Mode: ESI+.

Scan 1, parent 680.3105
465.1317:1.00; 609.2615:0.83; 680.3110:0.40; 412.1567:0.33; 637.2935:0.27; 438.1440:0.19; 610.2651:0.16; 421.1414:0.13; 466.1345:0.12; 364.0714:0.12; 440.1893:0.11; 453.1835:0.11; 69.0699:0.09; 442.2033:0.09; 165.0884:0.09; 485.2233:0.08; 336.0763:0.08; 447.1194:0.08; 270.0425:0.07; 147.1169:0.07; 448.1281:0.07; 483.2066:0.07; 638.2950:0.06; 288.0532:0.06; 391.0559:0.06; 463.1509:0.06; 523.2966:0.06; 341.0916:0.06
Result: Fragments with one fitting formula: 147.1169 C11H15+, 69.0699 C5H9+. Elutes at 10.9 min.

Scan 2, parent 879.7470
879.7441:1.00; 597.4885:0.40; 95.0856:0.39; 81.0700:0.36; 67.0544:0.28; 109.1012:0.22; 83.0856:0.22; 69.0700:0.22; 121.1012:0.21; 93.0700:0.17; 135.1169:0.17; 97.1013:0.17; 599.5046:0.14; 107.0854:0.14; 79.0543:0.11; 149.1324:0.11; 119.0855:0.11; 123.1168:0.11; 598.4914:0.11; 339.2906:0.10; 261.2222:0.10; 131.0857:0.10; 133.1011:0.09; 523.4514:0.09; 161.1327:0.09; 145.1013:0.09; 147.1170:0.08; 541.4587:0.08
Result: Peaks explained: 597.4885 C39H65O4+, 95.0856 C7H11+. Best ion formula, uncertain: C57H99O6+. Elutes at 11.1 min.

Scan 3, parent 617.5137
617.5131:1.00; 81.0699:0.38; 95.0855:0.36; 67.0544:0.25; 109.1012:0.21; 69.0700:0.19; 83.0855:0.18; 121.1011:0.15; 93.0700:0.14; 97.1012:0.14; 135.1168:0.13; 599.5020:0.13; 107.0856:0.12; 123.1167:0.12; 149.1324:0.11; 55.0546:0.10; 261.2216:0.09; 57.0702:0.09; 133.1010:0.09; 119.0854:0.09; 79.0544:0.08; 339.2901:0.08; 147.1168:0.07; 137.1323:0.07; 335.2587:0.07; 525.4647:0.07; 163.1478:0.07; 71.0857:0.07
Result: Neutral losses: H2O to 599.5020. Fragments: 95.0855 C7H11+, 81.0699 C6H9+, 67.0544 C5H7+. Best ion formula, uncertain: C39H69O5+. Elutes at 11.0 min.

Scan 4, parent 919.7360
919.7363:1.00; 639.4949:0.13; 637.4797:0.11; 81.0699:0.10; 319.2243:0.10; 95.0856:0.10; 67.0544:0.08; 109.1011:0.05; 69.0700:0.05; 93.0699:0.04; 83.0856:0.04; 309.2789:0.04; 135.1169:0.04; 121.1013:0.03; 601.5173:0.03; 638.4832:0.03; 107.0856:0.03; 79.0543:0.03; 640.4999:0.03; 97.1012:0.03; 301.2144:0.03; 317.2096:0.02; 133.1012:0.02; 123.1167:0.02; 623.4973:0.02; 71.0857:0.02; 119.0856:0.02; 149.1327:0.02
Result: Main product ions: 639.4949 C39H68NaO5+, 637.4797 C39H66NaO5+. Likely formula C57H100O7 ([M+Na]+, ion C57H100NaO7+). Elutes at 11.1 min.

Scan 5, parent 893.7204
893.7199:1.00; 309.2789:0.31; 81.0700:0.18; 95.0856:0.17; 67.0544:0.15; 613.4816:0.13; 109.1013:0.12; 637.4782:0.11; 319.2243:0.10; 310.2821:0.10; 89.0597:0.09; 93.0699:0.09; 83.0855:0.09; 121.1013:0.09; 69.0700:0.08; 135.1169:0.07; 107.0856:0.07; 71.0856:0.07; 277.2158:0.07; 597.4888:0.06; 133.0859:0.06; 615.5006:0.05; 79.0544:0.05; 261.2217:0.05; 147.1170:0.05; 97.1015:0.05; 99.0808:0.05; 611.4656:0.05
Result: Assigned ions: 319.2243 C18H32NaO3+, 309.2789 C20H37O2+, 109.1013 C8H13+, 95.0856 C7H11+, 81.0700 C6H9+, 67.0544 C5H7+. Best ion formula, uncertain: C55H98NaO7+. Elutes at 11.0 min.

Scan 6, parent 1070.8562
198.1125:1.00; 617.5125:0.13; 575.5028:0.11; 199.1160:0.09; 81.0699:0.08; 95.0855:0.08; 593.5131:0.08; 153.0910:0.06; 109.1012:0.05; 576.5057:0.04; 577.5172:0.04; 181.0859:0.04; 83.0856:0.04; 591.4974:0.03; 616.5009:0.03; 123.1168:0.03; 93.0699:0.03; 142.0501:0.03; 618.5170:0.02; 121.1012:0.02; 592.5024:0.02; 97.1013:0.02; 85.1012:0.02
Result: Fragments with one fitting formula: 95.0855 C7H11+, 81.0699 C6H9+. Elutes at 11.0 min.

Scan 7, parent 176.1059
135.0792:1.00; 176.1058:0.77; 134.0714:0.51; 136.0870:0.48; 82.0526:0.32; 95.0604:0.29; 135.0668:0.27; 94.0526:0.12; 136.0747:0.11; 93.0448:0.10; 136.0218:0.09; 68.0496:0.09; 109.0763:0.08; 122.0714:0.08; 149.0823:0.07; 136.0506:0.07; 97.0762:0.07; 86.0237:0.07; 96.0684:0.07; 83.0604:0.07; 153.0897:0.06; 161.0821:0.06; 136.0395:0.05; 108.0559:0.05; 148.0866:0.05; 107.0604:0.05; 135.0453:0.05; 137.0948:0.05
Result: Fragments with one fitting formula: 136.0870 C7H10N3+, 135.0668 C6H7N4+, 134.0714 C7H8N3+, 109.0763 C6H9N2+, 68.0496 C4H6N+. Elutes at 11.0 min.

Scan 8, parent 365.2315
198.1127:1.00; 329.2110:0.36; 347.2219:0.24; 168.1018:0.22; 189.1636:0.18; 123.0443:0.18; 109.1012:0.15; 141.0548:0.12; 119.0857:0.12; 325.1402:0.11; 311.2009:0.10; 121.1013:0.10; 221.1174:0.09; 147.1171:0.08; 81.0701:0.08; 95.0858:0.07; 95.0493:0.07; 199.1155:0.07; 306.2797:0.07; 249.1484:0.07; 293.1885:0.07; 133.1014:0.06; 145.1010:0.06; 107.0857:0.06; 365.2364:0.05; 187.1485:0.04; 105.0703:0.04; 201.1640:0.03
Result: Neutral losses: H2O to 347.2219, 2 H2O to 329.2110, 3 H2O to 311.2009. Likely formula C21H32O5 ([M+H]+, ion C21H33O5+). Elutes at 11.0 min.

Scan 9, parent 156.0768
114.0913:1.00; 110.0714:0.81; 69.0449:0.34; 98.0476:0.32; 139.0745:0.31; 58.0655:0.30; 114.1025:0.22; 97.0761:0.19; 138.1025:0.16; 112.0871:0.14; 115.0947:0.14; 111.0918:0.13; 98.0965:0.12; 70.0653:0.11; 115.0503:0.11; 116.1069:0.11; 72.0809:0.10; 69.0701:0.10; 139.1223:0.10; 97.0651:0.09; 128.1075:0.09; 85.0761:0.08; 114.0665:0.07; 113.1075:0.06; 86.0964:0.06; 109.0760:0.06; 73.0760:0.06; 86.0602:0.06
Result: Neutral losses: CO2 to 112.0871, CH2O2 to 110.0714. Assigned ions: 110.0714 C5H8N3+, 69.0449 C3H5N2+. Ion formula C6H10N3O2+; adduct and structure open. Elutes at 11.1 min.

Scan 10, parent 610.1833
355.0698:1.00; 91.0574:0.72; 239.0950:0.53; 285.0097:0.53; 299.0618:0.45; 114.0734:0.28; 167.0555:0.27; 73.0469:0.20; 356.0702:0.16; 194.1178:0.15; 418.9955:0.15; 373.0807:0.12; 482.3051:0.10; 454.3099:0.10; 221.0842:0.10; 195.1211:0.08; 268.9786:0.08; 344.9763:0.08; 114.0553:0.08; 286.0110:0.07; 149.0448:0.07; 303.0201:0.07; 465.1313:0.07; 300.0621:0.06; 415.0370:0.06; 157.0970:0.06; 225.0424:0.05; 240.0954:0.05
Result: Likely siloxane background ion. Elutes at 11.0 min.

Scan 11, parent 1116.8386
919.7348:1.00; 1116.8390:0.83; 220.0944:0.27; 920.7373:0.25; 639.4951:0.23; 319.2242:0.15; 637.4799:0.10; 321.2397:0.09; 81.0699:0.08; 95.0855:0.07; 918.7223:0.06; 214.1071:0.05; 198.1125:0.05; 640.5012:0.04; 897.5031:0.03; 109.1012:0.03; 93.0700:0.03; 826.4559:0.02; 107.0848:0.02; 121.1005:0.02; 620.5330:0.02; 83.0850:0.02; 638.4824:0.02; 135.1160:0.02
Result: Fragments with one fitting formula: 95.0855 C7H11+, 81.0699 C6H9+. Elutes at 11.0 min.

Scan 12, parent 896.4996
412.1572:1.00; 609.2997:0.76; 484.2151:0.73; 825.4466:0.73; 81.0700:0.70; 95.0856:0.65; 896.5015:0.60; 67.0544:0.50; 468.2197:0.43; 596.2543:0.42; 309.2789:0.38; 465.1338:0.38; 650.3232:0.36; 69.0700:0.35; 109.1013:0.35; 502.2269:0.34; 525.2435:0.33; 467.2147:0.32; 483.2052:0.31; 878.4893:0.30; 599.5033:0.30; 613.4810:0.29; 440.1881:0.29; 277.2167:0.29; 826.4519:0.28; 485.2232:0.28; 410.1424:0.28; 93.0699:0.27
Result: Neutral losses: H2O to 878.4893. Fragments with one fitting formula: 109.1013 C8H13+, 95.0856 C7H11+, 81.0700 C6H9+, 69.0700 C5H9+, 67.0544 C5H7+. Elutes at 11.0 min.

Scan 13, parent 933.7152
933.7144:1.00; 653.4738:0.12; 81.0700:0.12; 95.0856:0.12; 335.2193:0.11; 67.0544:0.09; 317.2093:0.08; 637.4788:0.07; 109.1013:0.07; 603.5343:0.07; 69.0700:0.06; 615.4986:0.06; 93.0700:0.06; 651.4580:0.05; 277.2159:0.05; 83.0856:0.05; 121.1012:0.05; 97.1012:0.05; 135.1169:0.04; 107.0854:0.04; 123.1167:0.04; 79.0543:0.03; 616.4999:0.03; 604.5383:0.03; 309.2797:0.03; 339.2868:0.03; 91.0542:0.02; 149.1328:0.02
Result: Best ion formula, uncertain: C57H98NaO8+. Elutes at 11.1 min.

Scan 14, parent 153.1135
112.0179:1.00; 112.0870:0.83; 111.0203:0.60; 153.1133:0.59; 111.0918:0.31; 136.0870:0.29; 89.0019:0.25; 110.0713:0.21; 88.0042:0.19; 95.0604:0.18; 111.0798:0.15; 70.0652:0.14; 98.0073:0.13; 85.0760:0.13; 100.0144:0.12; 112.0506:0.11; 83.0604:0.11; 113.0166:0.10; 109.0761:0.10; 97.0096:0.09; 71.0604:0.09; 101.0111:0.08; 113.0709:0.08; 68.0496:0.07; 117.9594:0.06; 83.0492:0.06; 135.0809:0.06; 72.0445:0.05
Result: Neutral losses: NH3 to 136.0870. Peaks explained: 112.0870 C5H10N3+, 111.0918 C6H11N2+. Ion formula C7H13N4+; adduct and structure open. Elutes at 11.0 min.

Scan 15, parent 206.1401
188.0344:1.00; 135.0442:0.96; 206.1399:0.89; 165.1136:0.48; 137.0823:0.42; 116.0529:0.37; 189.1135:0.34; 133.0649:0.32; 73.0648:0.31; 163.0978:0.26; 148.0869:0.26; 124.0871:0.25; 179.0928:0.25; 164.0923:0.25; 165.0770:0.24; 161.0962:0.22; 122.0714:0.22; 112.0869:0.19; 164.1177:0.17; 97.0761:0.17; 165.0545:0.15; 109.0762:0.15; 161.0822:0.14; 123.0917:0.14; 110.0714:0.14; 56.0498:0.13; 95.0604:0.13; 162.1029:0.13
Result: Neutral losses: NH3 to 189.1135, C3H6 to 164.0923, C2H7N to 161.0822. Best ion formula, uncertain: C10H16N5+. This ion alone may not settle the call. Elutes at 11.1 min.

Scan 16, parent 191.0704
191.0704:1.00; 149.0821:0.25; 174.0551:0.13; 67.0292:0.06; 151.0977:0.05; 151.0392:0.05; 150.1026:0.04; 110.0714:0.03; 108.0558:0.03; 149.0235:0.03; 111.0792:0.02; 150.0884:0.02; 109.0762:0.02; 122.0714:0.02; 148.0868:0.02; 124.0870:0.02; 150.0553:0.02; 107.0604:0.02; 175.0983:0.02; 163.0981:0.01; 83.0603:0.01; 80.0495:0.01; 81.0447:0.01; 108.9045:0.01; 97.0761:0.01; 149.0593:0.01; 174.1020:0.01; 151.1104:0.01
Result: Best ion formula, uncertain: C11H11O3+. This ion alone may not settle the call. Elutes at 11.1 min.

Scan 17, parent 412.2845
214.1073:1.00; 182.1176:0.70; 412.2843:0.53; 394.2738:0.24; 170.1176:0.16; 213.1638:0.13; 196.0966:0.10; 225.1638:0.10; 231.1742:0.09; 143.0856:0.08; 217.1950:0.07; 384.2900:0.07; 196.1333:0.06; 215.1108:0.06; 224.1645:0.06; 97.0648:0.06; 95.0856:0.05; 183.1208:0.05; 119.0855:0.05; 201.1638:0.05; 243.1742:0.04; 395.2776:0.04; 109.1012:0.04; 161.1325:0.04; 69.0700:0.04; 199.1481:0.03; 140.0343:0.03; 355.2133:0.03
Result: Neutral losses: H2O to 394.2738. Main product ions: 394.2738 C26H36NO2+, 182.1176 C10H16NO2+, 170.1176 C9H16NO2+. Ion formula C26H38NO3+; adduct and structure open. Class: Prenol lipids. Elutes at 11.0 min.

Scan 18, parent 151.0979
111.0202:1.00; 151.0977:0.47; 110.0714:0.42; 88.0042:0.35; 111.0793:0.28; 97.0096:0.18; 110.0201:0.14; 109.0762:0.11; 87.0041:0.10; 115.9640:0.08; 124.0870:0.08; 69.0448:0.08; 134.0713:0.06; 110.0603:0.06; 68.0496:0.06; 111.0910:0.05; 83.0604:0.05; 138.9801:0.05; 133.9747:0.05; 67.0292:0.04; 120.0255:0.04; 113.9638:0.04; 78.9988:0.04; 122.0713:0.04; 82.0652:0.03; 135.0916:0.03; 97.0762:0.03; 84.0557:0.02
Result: Peaks explained: 110.0714 C5H8N3+, 109.0762 C6H9N2+. Best ion formula, uncertain: C7H11N4+. Much of the strong signal is not assigned to this ion. Elutes at 11.0 min.

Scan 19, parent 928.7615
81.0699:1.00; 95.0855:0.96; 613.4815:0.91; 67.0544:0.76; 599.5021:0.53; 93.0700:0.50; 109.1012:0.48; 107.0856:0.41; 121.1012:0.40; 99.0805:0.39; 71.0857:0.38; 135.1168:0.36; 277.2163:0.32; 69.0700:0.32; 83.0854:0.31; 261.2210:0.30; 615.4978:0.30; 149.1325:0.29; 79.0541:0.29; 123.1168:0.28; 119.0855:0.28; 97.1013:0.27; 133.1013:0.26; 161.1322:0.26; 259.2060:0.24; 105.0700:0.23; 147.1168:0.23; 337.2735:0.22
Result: Assigned ions: 613.4815 C39H65O5+, 95.0855 C7H11+, 81.0699 C6H9+. Best ion formula, uncertain: C57H102NO8+. Elutes at 11.0 min.

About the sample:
Organism: Alternaria
MS platform: Q Exactive
Study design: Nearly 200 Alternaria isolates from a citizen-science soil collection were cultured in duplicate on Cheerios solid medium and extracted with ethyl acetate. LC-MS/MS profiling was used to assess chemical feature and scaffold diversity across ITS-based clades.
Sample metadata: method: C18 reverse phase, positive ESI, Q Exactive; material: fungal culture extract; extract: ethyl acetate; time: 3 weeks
Study: Chemical and Genetic Fungal Diversity
Keywords: LCMS, ALTERNARIA
MassIVE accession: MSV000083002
